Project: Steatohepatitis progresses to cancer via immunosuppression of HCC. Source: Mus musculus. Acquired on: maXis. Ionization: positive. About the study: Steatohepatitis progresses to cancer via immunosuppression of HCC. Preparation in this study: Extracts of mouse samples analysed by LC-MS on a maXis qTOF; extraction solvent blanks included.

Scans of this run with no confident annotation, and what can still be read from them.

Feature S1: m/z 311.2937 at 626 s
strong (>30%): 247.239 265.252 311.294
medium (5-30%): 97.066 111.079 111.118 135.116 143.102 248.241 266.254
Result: Likely formula C20H38O2 ([M+H]+, ion C20H39O2+).

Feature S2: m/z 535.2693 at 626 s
strong (>30%): 535.269 [C33H35N4O3+ precursor]
medium (5-30%): 435.252 [C29H31N4+] 447.218 [C29H27N4O+ loss of C4H8O2] 507.276 [C32H35N4O2+ loss of CO]
weak (<5%): 405.203 [C24H27N3O3+•] 419.226 435.220 [C30H29NO2+•] 437.271 [C29H33N4+ loss of C4H2O3] 448.220 449.232 [C29H29N4O+ loss of C4H6O2]
Result: Best ion formula, uncertain: C33H35N4O3+.

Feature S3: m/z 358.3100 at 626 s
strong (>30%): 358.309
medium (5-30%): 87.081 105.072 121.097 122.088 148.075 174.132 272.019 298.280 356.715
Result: Best ion formula, uncertain: C24H40NO+. This scan alone may not settle the call.
